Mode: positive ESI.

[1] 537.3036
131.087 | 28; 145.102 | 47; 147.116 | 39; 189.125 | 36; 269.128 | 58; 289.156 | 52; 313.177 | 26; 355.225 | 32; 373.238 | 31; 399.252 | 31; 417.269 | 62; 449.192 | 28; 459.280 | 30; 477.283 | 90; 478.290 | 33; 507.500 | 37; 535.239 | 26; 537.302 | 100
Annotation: Composition C29H45O9+; not identified further. This scan alone may not settle the call. Retention 257 s.

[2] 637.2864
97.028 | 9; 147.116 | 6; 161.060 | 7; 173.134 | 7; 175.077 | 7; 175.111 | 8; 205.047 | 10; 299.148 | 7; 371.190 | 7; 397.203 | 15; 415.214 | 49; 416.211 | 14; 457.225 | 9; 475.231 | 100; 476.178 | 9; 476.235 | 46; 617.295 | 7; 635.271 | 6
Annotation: C32H45O13+; most likely C32H44O13 as [M+H]+. No structure assigned. This scan alone may not settle the call. (p = 0.86). Retention 258 s.
Peaks:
97.028 C5H5O2+
147.116 C11H15+
175.111 C12H15O+
299.148 C15H23O6+
371.190 C15H31O10+
415.214 C17H35O11+
457.225 C19H37O12+
475.231 C26H35O8+

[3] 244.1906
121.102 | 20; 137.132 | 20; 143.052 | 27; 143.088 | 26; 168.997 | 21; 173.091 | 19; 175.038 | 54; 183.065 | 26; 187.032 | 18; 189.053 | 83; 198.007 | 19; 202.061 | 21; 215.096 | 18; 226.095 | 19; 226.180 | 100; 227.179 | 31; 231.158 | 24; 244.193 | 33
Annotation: Composition C13H26NO3+; not identified further. Retention 258 s.

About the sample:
Sample origin: Citrus sinensis
Acquired on: maXis 4G
Study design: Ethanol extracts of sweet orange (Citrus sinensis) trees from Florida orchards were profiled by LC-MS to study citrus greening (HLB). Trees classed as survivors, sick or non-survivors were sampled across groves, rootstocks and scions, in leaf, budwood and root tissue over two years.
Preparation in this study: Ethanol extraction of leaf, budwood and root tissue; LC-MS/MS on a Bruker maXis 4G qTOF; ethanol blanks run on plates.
Strain: Hamlin scion
Material: Leaf
Extract: ethanol
Study: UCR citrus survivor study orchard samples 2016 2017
